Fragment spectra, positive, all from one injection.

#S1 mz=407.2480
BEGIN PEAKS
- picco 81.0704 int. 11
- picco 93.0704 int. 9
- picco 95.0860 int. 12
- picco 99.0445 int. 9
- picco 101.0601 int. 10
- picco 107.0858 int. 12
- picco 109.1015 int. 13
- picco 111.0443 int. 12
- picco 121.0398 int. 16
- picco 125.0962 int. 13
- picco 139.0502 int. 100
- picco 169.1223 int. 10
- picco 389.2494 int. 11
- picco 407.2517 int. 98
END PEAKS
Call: By mass alone: 169.1223 C10H17O2+, 139.0502 C6H7N2O2+, 125.0962 C8H13O+, 111.0443 C6H7O2+, 109.1015 C8H13+, 107.0858 C8H11+, 101.0601 C5H9O2+, 99.0445 C5H7O2+, 95.0860 C7H11+, 93.0704 C7H9+, 81.0704 C6H9+. Elutes at 4.2 min.

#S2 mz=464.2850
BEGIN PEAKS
- picco 97.1016 int. 29 = C7H13+
- picco 107.0857 int. 21 = C8H11+
- picco 121.1013 int. 28 = C9H13+
- picco 125.0962 int. 54 = C8H13O+
- picco 139.1117 int. 39 = C9H15O+
- picco 189.1121 int. 52 = C9H17O4+
- picco 203.1276 int. 43 = C10H19O4+
- picco 227.1275 int. 59 = C12H19O4+
- picco 241.1429 int. 64 = C13H21O4+
- picco 245.1379 int. 100 = C12H21O5+
- picco 249.1094 int. 38
- picco 259.1536 int. 77 = C13H23O5+
- picco 411.2377 int. 25 = C22H35O7+ (loss of 2 H2O + NH3)
- picco 429.2478 int. 51 = C22H37O8+ (loss of H2O + NH3)
END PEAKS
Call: Best ion formula, uncertain: C22H42NO9+. Elutes at 4.2 min.

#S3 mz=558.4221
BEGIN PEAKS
- picco 81.0704 int. 6 = C6H9+
- picco 89.0602 int. 7 = C4H9O2+
- picco 99.0445 int. 6 = C5H7O2+
- picco 99.0808 int. 8 = C6H11O+
- picco 107.0858 int. 7 = C8H11+
- picco 115.0756 int. 15 = C6H11O2+
- picco 117.0912 int. 100 = C6H13O2+
- picco 118.0946 int. 7
- picco 125.0963 int. 9 = C8H13O+
- picco 143.1067 int. 6 = C8H15O2+
- picco 175.1328 int. 42 = C9H19O3+
- picco 176.1363 int. 5
- picco 233.1745 int. 16 = C12H25O4+
- picco 447.3463 int. 6
END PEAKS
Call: [M+NH4]+ of C27H56O10, probably PPG (9), CC(O)COC(C)COC(C)COC(C)COC(C)COC(C)COC(C)COC(C)COC(C)CO. Elutes at 4.2 min.
Possible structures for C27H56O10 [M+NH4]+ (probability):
PPG (9), CC(O)COC(C)COC(C)COC(C)COC(C)COC(C)COC(C)COC(C)COC(C)CO 0.82
something else 0.18

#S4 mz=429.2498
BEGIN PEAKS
- picco 81.0704 int. 25 = C6H9+
- picco 93.0703 int. 25 = C7H9+
- picco 97.1016 int. 46 = C7H13+
- picco 107.0858 int. 30 = C8H11+
- picco 121.1013 int. 37 = C9H13+
- picco 125.0962 int. 77 = C8H13O+
- picco 133.0648 int. 100 = C9H9O+
- picco 139.1117 int. 39 = C9H15O+
- picco 189.1144 int. 28
- picco 203.1274 int. 27 = C10H19O4+
- picco 295.2263 int. 40 = C18H31O3+ (loss of C4H6O5)
- picco 377.2684 int. 44
- picco 395.2807 int. 37
- picco 429.2466 int. 76 = precursor
END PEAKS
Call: Ion formula C22H37O8+; adduct and structure open. A better scan would help confirm this. Elutes at 4.2 min.

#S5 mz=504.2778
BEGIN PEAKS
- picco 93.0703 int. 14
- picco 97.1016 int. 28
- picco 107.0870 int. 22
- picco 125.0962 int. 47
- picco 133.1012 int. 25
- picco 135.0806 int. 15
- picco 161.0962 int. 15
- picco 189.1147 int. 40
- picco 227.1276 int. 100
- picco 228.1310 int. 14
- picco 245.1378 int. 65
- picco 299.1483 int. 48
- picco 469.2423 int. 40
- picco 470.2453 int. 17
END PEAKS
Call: Mass differences fit H2O + NH3 to 469.2423. By mass alone: 135.0806 C9H11O+, 133.1012 C10H13+, 125.0962 C8H13O+, 97.1016 C7H13+, 93.0703 C7H9+. Elutes at 4.2 min.

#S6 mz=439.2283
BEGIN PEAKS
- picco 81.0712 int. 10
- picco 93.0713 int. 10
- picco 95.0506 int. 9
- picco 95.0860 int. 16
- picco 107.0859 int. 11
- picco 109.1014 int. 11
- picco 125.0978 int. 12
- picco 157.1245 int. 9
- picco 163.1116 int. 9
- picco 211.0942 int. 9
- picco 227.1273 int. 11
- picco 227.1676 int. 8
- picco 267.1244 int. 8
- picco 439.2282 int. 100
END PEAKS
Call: By mass alone: 163.1116 C11H15O+, 109.1014 C8H13+, 107.0859 C8H11+, 95.0860 C7H11+. Elutes at 4.2 min.

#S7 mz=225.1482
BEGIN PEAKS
- picco 81.0712 int. 10
- picco 93.0703 int. 10 = C7H9+ (loss of C6H12O3)
- picco 95.0506 int. 14
- picco 95.0860 int. 11 = C7H11+ (loss of C6H10O3)
- picco 99.0444 int. 9 = C5H7O2+ (loss of C8H14O)
- picco 100.1125 int. 9
- picco 109.1015 int. 15 = C8H13+ (loss of C5H8O3)
- picco 121.1013 int. 9 = C9H13+ (loss of C4H8O3)
- picco 123.0805 int. 10 = C8H11O+ (loss of C5H10O2)
- picco 125.0962 int. 17 = C8H13O+ (loss of C5H8O2)
- picco 151.1118 int. 15 = C10H15O+ (loss of C3H6O2)
- picco 207.1378 int. 11 = C13H19O2+ (loss of H2O)
- picco 209.1568 int. 11
- picco 225.1482 int. 100 = precursor
END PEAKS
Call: Likely formula C13H20O3 ([M+H]+, ion C13H21O3+). Elutes at 4.2 min.
Possible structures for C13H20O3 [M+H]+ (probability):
Methyl jasmonate, CCC=CCC1C(=O)CCC1CC(=O)OC 0.08
Furfuryl octanoate, CCCCCCCC(=O)OCc1ccco1 0.06
something else 0.86

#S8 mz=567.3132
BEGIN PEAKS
- picco 89.0611 int. 30
- picco 93.0703 int. 16 = C7H9+
- picco 95.0861 int. 15 = C7H11+
- picco 99.0446 int. 21 = C5H7O2+
- picco 107.0870 int. 23
- picco 109.0664 int. 15
- picco 123.0436 int. 22 = C7H7O2+
- picco 123.0807 int. 16 = C8H11O+
- picco 125.0978 int. 29
- picco 167.0691 int. 16
- picco 177.0544 int. 21 = C10H9O3+
- picco 184.0729 int. 18 = C9H12O4+•
- picco 227.1276 int. 16 = C12H19O4+
- picco 251.1250 int. 100 = C12H20NaO4+
END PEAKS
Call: Best ion formula, uncertain: C28H48NaO10+. The call may need more than this one scan. Elutes at 4.2 min.

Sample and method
Species: Homo sapiens
MS platform: Q Exactive
Preparation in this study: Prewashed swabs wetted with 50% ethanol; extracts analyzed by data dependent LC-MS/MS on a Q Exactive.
Material: skin and surface swab
Extract: 50% ethanol swab
Title: Wide MS Course Group 1 Person 1.1 through 1.4
